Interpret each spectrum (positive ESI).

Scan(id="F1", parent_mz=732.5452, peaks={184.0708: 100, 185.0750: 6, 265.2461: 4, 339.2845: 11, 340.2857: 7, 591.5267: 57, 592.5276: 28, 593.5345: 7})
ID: Composition C40H77NO8P+; not identified further. What was isolated is the M+2 isotope of that ion. tR 10.4 min.

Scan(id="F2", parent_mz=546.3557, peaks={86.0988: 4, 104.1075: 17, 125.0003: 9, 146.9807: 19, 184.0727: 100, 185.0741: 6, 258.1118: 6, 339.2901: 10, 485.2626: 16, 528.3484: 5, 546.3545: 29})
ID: Probably LPC 20:3, C28H52NO7P, as [M+H]+. tR 7.1 min.
Annotated peaks: 104.1075: C5H14NO+ | 125.0003: C2H6O4P+ | 258.1118: C15H16NO3+ | 339.2901: C21H39O3+ | 546.3545: C28H53NO7P+ precursor

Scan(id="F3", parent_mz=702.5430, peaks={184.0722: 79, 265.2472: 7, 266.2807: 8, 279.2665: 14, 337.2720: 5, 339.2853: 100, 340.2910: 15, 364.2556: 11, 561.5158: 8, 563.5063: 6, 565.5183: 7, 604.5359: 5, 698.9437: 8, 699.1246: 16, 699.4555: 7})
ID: Composition C39H77NO7P+; not identified further. This scan alone may not settle the call. tR 9.9 min.

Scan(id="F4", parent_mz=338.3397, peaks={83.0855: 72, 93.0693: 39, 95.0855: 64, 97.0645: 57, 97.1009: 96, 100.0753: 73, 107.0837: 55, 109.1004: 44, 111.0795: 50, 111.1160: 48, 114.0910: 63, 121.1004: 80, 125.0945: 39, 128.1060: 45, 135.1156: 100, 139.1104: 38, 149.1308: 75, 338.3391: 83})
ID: Low-mass fragments fit 121.1004 C9H13+, 97.1009 C7H13+, 95.0855 C7H11+, 93.0693 C7H9+, 83.0855 C6H11+. Formula: undetermined. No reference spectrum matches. tR 9.8 min.

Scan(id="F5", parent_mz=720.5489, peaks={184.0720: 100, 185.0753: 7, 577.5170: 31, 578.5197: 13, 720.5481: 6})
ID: Tentative composition C39H77NO8P+. What was isolated is the M+2 isotope of that ion. tR 9.8 min.

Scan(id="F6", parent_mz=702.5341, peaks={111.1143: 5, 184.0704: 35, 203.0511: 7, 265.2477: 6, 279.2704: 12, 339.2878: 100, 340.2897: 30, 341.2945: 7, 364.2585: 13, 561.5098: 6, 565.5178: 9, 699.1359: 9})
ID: Tentative composition C39H75NO7P+. What was isolated is the M+2 isotope of that ion. tR 10.5 min.

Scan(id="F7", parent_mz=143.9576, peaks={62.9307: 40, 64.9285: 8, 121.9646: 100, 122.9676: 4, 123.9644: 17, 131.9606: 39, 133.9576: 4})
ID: Likely inorganic or metal-containing ion. tR 12.7 min.

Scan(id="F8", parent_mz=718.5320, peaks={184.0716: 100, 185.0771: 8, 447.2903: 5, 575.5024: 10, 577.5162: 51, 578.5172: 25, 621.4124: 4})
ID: Tentative composition C39H75NO8P+. What was isolated is the M+2 isotope of that ion. tR 9.7 min.

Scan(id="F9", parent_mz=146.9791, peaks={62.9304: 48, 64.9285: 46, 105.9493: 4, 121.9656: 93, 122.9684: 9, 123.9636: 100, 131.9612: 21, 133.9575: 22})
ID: Likely inorganic or metal-containing ion. tR 12.9 min.

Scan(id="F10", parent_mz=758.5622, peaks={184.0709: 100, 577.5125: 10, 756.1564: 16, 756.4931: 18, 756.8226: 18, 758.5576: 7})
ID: Tentative composition C42H79NO8P+. What was isolated is the M+2 isotope of that ion. tR 10.4 min.

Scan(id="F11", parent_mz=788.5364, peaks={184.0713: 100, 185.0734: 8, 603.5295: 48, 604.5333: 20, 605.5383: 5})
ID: Tentative composition C42H77NO10P+. What was isolated is the M+2 isotope of that ion. tR 10.0 min.

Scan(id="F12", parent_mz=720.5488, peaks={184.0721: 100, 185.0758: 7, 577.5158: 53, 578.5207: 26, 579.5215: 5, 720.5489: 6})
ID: Tentative composition C39H77NO8P+. What was isolated is the M+2 isotope of that ion. tR 9.6 min.

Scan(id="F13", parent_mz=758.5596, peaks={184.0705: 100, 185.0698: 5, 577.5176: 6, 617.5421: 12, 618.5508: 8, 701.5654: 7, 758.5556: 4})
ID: Tentative composition C42H79NO8P+. What was isolated is the M+2 isotope of that ion. tR 10.6 min.

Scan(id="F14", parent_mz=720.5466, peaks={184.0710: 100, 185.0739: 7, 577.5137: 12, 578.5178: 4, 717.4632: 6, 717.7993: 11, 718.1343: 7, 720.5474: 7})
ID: Tentative composition C39H77NO8P+. What was isolated is the M+2 isotope of that ion. tR 10.0 min.

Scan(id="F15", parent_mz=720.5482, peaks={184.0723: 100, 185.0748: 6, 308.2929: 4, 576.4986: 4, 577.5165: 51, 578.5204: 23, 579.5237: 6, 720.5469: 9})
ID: Tentative composition C39H77NO8P+. What was isolated is the M+2 isotope of that ion. tR 9.6 min.

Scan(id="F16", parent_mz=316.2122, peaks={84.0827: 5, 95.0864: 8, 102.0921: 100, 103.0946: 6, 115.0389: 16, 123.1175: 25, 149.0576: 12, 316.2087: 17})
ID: Likely formula C16H29NO5 ([M+H]+, ion C16H30NO5+). Likely class: Fatty Acyls. tR 2.7 min.
Annotated peaks: 95.0864: C7H11+ | 102.0921: C5H12NO+ | 115.0389: C5H7O3+ | 123.1175: C9H15+ | 316.2087: C16H30NO5+ precursor
Chance of each structure for C16H29NO5 [M+H]+: COC(=O)CCC(=O)OCCN1C(C)(C)CC(O)CC1(C)C 11% | CC1(C)CC(OC(=O)CCCC(=O)O)CC(C)(C)N1CCO (in silico) 3% | COC(=O)CCC(=O)OC1CC(C)(C)N(CCO)C(C)(C)C1 (in silico) 3% | none of these 83%

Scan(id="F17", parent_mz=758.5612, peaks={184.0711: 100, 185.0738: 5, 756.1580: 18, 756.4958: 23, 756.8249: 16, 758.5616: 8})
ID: Tentative composition C42H79NO8P+. What was isolated is the M+2 isotope of that ion. tR 10.4 min.

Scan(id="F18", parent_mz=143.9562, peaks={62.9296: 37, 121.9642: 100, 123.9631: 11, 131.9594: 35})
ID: Likely inorganic or metal-containing ion. tR 12.2 min.

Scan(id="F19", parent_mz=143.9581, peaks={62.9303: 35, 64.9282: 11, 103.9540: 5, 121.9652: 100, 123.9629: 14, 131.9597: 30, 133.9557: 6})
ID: Likely inorganic or metal-containing ion. tR 12.8 min.

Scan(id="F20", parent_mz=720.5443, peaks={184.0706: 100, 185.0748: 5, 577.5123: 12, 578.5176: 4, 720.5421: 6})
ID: Tentative composition C39H77NO8P+. What was isolated is the M+2 isotope of that ion. tR 10.2 min.

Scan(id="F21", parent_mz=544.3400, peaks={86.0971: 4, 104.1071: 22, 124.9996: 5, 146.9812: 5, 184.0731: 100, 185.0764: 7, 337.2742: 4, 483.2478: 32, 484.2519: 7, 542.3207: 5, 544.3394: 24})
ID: Probably LPC 20:4, C28H50NO7P, as [M+H]+. tR 6.8 min.
Annotated peaks: 86.0971: C5H12N+ | 104.1071: C5H14NO+ | 124.9996: C2H6O4P+ | 337.2742: C21H37O3+ | 544.3394: C28H51NO7P+ precursor

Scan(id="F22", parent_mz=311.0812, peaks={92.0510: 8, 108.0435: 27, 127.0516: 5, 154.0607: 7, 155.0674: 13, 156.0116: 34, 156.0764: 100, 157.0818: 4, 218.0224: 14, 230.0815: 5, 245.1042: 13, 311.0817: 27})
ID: [M+H]+ of C12H14N4O4S, probably Sulfadimethoxine, COc1cc(NS(=O)(=O)c2ccc(N)cc2)nc(OC)n1. Likely class: Benzene and substituted derivatives. tR 4.4 min.
Annotated peaks: 108.0435: C6H6NO+ | 154.0607: C6H8N3O2+ (piece *Nc1cc(OC)nc(OC)n1) | 156.0116: C6H6NO2S+ (piece *S(=O)(=O)c1ccc(N)cc1) | 156.0764: C6H10N3O2+ (piece *Nc1cc(OC)nc(OC)n1) | 218.0224: C6H8N3O4S+ (piece *S(=O)(=O)Nc1cc(OC)nc(OC)n1) | 245.1042: C12H13N4O2+ loss of H2O2S | 311.0817: C12H15N4O4S+ precursor
Chance of each structure for C12H14N4O4S [M+H]+: Sulfadimethoxine, COc1cc(NS(=O)(=O)c2ccc(N)cc2)nc(OC)n1 79% | sulphamoprine, COc1cc(OC)nc(NS(=O)(=O)c2ccc(N)cc2)n1 9% | Sulfadoxine, COc1ncnc(NS(=O)(=O)c2ccc(N)cc2)c1OC 5% | none of these 7%

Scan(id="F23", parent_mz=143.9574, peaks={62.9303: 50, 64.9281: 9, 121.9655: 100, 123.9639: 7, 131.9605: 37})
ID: Likely inorganic or metal-containing ion. tR 12.6 min.

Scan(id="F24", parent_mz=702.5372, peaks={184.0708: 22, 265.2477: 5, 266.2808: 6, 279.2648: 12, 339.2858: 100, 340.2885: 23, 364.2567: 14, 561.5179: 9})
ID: Tentative composition C39H75NO7P+. What was isolated is the M+2 isotope of that ion. tR 10.3 min.

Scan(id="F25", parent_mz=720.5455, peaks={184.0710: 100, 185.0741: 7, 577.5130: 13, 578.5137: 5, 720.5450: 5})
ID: Tentative composition C39H77NO8P+. What was isolated is the M+2 isotope of that ion. tR 10.2 min.

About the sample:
Source given for the study: food metagenome
Acquired on: maXis
Material: Egg_white_only_raw
Method: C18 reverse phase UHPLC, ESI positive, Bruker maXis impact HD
Extract: ethanol-water (9:1)
Setting: liquid
Project: GFOP - Food - Beverage - Data set 1
Accession: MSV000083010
